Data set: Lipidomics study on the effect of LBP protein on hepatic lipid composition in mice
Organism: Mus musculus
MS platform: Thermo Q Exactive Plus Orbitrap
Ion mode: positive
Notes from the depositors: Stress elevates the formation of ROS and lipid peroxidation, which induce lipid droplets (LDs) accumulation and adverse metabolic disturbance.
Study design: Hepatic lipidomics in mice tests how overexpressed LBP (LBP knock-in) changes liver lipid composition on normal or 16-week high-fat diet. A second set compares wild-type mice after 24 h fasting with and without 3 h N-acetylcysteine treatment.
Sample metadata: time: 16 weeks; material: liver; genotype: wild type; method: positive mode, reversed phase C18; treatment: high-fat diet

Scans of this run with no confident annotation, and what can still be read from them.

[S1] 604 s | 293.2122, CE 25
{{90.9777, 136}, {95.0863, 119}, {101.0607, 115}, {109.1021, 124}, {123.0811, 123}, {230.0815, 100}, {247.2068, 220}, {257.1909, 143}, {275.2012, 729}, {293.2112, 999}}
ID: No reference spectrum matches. No confident formula. Losses from the precursor: 2 H2O to 257.1909, CH2O2 to 247.2068. By mass alone: 123.0811 C8H11O+, 109.1021 C8H13+, 101.0607 C5H9O2+, 95.0863 C7H11+.

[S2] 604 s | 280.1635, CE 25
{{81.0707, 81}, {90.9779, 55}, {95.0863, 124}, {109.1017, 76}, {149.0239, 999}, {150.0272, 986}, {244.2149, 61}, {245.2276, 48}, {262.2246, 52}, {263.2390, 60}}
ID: [M+H]+ of C16H22O4; a weak lead is 2-O-butan-2-yl 1-O-butyl benzene-1,2-dicarboxylate, CCCCOC(=O)c1ccccc1C(=O)OC(C)CC or something close to it. Likely class: Benzene and substituted derivatives. What was isolated is the M+1 isotope of that ion. The spectrum may be mixed.

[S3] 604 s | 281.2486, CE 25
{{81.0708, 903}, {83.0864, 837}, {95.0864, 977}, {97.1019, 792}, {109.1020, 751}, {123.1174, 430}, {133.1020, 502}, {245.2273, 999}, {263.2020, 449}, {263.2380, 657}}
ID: The ion is C18H33O2+.
Peak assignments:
  133.1020 C10H13+
  123.1174 C9H15+
  109.1020 C8H13+
  97.1019 C7H13+
  95.0864 C7H11+
  83.0864 C6H11+
  81.0708 C6H9+

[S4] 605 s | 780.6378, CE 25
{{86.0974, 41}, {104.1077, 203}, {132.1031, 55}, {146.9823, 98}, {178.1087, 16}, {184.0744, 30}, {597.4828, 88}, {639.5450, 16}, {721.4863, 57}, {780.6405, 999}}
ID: Tentative composition C46H86NO8+. This spectrum alone may not be enough to confirm it.
Peak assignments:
  780.6405 C46H86NO8+ precursor
  184.0744 C9H12O4+•
  178.1087 C7H16NO4+
  132.1031 C6H14NO2+
  104.1077 C5H14NO+
  86.0974 C5H12N+

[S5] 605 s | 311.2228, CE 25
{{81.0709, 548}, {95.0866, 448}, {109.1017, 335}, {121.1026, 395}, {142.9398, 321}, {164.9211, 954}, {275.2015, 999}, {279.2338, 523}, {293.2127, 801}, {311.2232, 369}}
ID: The ion is C18H31O4+.
Peak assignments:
  311.2232 C18H31O4+ precursor
  293.2127 C18H29O3+ (H2O lost)
  121.1026 C9H13+
  109.1017 C8H13+
  95.0866 C7H11+
  81.0709 C6H9+

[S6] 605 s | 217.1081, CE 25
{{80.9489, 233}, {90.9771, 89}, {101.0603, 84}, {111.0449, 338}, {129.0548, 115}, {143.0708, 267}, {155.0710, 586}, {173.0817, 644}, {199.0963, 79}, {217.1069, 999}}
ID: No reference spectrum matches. No confident formula. By mass alone: 111.0449 C6H7O2+, 101.0603 C5H9O2+.

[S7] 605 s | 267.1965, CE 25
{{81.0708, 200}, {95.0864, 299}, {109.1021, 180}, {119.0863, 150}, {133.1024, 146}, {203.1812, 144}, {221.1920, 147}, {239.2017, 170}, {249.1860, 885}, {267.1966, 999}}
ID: The ion is C16H27O3+.
Peak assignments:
  267.1966 C16H27O3+ precursor
  239.2017 C15H27O2+ (CO lost)
  221.1920 C15H25O+ (CH2O2 lost)
  203.1812 C15H23+ (CH2O2 + H2O lost)
  133.1024 C10H13+
  119.0863 C9H11+
  109.1021 C8H13+
  95.0864 C7H11+
  81.0708 C6H9+

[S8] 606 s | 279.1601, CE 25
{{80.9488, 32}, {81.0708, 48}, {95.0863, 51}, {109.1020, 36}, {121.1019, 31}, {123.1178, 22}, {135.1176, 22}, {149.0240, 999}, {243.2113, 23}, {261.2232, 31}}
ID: C16H23O4+; most likely C16H22O4 as [M+H]+. No structure assigned. Likely class: Benzene and substituted derivatives.
Chance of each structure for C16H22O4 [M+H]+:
  Dibutyl phthalate, CCCCOC(=O)c1ccccc1C(=O)OCCCC 0.30
  Diisobutyl phthalate, CC(C)COC(=O)c1ccccc1C(=O)OCC(C)C 0.07
  MEHP, CCCCC(CC)COC(=O)c1ccccc1C(=O)O 0.05
  none of these 0.58
Peak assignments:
  149.0240 C8H5O3+
  95.0863 C7H11+
  81.0708 C6H9+

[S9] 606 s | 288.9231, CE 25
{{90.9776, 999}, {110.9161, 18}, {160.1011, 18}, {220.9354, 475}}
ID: Likely inorganic or metal-containing ion.

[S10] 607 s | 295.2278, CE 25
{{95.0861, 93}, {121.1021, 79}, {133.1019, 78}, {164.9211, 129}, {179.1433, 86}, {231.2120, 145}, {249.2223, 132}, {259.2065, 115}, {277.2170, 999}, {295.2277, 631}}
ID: C18H31O3+; most likely C18H30O3 as [M+H]+. No structure assigned.

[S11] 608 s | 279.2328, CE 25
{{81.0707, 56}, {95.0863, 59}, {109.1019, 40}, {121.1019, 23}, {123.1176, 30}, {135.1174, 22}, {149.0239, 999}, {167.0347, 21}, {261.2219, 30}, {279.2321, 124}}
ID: The ion is C18H31O2+. Some main peaks are unassigned, so the spectrum may be mixed. The spectrum may be mixed.

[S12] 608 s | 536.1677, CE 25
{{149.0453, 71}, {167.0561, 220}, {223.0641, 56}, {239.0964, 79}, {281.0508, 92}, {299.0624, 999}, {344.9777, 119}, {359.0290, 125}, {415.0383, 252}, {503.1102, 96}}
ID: Likely siloxane background ion.

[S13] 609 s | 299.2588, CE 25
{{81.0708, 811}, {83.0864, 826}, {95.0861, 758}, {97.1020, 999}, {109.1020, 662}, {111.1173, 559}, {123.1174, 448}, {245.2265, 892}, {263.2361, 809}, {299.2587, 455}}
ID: C18H35O3+; most likely C18H34O3 as [M+H]+. No structure assigned.
Chance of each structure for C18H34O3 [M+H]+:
  FA 18:1+1O, CCCCCCCCC1OC1CCCCCCCC(=O)O 0.23
  10-Oxooctadecanoic acid, CCCCCCCCC(=O)CCCCCCCCC(=O)O 0.05
  12-Oxooctadecanoic acid, CCCCCCC(=O)CCCCCCCCCCC(=O)O 0.04
  none of these 0.68
Peak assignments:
  299.2587 C18H35O3+ precursor
  123.1174 C9H15+
  111.1173 C8H15+
  109.1020 C8H13+
  97.1020 C7H13+
  95.0861 C7H11+
  83.0864 C6H11+
  81.0708 C6H9+

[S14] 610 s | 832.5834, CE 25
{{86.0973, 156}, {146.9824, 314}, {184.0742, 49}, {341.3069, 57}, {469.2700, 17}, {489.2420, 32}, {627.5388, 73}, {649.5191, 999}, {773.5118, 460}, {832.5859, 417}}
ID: The ion is C46H84NNaO8P+.

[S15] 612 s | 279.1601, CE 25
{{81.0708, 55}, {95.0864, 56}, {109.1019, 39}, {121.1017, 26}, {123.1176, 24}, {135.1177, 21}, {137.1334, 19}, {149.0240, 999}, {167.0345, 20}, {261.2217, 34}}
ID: C16H23O4+; most likely C16H22O4 as [M+H]+. No structure assigned. Likely class: Benzene and substituted derivatives.
Chance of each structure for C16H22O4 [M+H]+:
  Dibutyl phthalate, CCCCOC(=O)c1ccccc1C(=O)OCCCC 0.30
  Diisobutyl phthalate, CC(C)COC(=O)c1ccccc1C(=O)OCC(C)C 0.07
  MEHP, CCCCC(CC)COC(=O)c1ccccc1C(=O)O 0.05
  none of these 0.58
Peak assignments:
  149.0240 C8H5O3+
  95.0864 C7H11+
  81.0708 C6H9+

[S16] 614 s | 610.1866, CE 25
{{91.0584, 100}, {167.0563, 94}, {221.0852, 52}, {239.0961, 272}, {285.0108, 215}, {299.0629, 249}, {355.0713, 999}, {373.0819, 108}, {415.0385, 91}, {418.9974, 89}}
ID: Likely siloxane background ion.

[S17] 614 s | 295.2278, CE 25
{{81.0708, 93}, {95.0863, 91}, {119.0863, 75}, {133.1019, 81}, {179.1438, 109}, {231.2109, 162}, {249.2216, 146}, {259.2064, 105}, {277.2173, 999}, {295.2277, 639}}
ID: C18H31O3+; most likely C18H30O3 as [M+H]+. No structure assigned.

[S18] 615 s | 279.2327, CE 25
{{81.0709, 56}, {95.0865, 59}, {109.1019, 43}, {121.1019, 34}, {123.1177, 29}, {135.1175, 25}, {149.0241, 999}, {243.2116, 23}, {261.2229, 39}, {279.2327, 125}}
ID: The ion is C18H31O2+. Some main peaks are unassigned, so the spectrum may be mixed. The spectrum may be mixed.

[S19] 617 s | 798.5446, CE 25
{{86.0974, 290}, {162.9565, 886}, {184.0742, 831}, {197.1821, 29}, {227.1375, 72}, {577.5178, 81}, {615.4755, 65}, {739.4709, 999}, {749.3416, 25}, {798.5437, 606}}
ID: C42H82KNO8P+; most likely C42H82NO8P as [M+K]+. No structure assigned. Likely class: Glycerophospholipids.
Peak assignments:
  798.5437 C42H82KNO8P+ precursor
  739.4709 C39H73KO8P+ (C3H9N lost)
  162.9565 C2H5KO4P+
  86.0974 C5H12N+

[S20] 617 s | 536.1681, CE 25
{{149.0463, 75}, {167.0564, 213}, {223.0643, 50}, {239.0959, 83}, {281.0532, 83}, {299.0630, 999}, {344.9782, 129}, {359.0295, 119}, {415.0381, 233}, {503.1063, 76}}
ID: Likely siloxane background ion.

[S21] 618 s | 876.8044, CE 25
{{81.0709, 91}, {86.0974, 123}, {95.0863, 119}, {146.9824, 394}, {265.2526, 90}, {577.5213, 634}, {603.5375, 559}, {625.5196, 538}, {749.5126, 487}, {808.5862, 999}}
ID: Tentative composition C55H106NO6+. Some main peaks are unassigned, so the spectrum may be mixed.

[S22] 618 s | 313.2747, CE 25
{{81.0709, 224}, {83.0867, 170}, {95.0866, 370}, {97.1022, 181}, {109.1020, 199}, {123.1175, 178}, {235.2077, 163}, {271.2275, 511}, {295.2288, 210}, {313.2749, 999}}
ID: The ion is C19H37O3+.
Peak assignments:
  313.2749 C19H37O3+ precursor
  235.2077 C16H27O+ (C3H10O2 lost)
  123.1175 C9H15+
  109.1020 C8H13+
  97.1022 C7H13+
  95.0866 C7H11+
  83.0867 C6H11+
  81.0709 C6H9+

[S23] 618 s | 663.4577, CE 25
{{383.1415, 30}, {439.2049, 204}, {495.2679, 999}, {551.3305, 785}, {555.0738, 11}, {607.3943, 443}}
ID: The ion is C42H64O4P+.

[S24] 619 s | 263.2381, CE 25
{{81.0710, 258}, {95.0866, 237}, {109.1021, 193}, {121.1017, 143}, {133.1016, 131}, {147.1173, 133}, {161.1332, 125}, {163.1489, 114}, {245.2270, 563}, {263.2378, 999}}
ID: The ion is C18H31O+. Likely class: Fatty Acyls.
Peak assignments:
  263.2378 C18H31O+ precursor
  163.1489 C12H19+
  161.1332 C12H17+
  147.1173 C11H15+
  133.1016 C10H13+
  121.1017 C9H13+
  109.1021 C8H13+
  95.0866 C7H11+
  81.0710 C6H9+

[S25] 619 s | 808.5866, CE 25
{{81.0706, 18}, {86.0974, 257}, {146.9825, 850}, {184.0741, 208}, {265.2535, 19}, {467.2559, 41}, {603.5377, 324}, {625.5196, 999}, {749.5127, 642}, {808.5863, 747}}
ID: Tentative composition C44H84NNaO8P+. Likely class: Glycerophospholipids.
Peak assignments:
  808.5863 C44H84NNaO8P+ precursor
  749.5127 C41H75NaO8P+ (C3H9N lost)
  467.2559 C23H41NaO6P+
  146.9825 C2H5NaO4P+
  86.0974 C5H12N+

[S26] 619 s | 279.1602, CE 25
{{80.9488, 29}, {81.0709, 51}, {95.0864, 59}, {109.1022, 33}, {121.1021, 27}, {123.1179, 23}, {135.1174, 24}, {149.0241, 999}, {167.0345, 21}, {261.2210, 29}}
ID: C16H23O4+; most likely C16H22O4 as [M+H]+. No structure assigned. Likely class: Benzene and substituted derivatives.
Chance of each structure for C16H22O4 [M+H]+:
  Dibutyl phthalate, CCCCOC(=O)c1ccccc1C(=O)OCCCC 0.30
  Diisobutyl phthalate, CC(C)COC(=O)c1ccccc1C(=O)OCC(C)C 0.07
  MEHP, CCCCC(CC)COC(=O)c1ccccc1C(=O)O 0.05
  none of these 0.58
Peak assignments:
  149.0241 C8H5O3+
  95.0864 C7H11+
  81.0709 C6H9+

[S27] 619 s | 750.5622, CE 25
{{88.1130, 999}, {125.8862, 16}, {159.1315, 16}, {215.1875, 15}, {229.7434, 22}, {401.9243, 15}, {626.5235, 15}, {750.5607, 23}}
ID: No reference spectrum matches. Formula candidates: C47H77NO4P+ 0.27. By mass alone: 88.1130 C5H14N+.

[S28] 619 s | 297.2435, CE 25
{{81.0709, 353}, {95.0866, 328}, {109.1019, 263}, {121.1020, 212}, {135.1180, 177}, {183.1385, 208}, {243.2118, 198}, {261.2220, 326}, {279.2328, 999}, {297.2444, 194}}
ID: The ion is C18H33O3+.
Peak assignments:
  297.2444 C18H33O3+ precursor
  243.2118 C18H27+ (3 H2O lost)
  183.1385 C11H19O2+
  135.1180 C10H15+
  121.1020 C9H13+
  109.1019 C8H13+
  95.0866 C7H11+
  81.0709 C6H9+

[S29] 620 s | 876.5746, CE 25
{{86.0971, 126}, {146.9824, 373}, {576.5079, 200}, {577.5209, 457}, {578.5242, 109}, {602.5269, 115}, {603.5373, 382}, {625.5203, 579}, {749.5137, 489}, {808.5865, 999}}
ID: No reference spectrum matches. No confident formula. By mass alone: 86.0971 C5H12N+. The spectrum may be mixed.

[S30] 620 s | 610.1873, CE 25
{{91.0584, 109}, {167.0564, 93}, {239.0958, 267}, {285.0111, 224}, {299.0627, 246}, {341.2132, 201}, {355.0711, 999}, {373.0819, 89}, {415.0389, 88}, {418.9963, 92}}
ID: Likely siloxane background ion.

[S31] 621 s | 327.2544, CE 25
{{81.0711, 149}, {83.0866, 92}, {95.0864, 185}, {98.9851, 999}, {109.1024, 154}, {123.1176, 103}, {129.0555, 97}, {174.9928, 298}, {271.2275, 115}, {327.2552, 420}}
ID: The ion is C19H35O4+. This scan alone may not settle the call.

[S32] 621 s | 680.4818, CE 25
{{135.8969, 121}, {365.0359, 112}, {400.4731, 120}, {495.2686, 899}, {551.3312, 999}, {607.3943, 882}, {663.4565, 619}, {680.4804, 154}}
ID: Likely Tris(2,4-di-tert-butylphenyl)phosphate, CC(C)(C)c1ccc(OP(=O)(Oc2ccc(C(C)(C)C)cc2C(C)(C)C)Oc2ccc(C(C)(C)C)cc2C(C)(C)C)c(C(C)(C)C)c1 or a close isomer (C42H63O4P, [M+NH4]+). Likely class: Organic phosphoric acids and derivatives.
Chance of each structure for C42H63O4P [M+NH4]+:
  Tris(2,4-di-tert-butylphenyl)phosphate, CC(C)(C)c1ccc(OP(=O)(Oc2ccc(C(C)(C)C)cc2C(C)(C)C)Oc2ccc(C(C)(C)C)cc2C(C)(C)C)c(C(C)(C)C)c1 0.35
  tris(3,5-ditert-butylphenyl) phosphate, CC(C)(C)c1cc(OP(=O)(Oc2cc(C(C)(C)C)cc(C(C)(C)C)c2)Oc2cc(C(C)(C)C)cc(C(C)(C)C)c2)cc(C(C)(C)C)c1 0.04
  none of these 0.61
Peak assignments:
  680.4804 C42H67NO4P+ precursor
  607.3943 C38H56O4P+ (C4H11N lost)
  551.3312 C34H48O4P+
  495.2686 C30H40O4P+

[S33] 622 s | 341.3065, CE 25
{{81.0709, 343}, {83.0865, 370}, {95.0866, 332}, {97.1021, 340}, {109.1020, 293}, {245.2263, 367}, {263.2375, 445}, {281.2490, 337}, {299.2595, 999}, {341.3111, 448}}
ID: C21H41O3+; most likely C21H40O3 as [M+H]+. No structure assigned.
Peak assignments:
  341.3111 C21H41O3+ precursor
  299.2595 C18H35O3+ (C3H6 lost)
  281.2490 C18H33O2+ (C3H8O lost)
  109.1020 C8H13+
  97.1021 C7H13+
  95.0866 C7H11+
  83.0865 C6H11+
  81.0709 C6H9+

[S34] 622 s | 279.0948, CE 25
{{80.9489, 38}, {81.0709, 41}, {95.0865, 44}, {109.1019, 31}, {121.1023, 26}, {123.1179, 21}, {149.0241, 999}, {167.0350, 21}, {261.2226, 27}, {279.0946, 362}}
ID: Tentative composition C18H16OP+. This spectrum alone may not be enough to confirm it. Some main peaks are unassigned, so the spectrum may be mixed. The spectrum may be mixed.
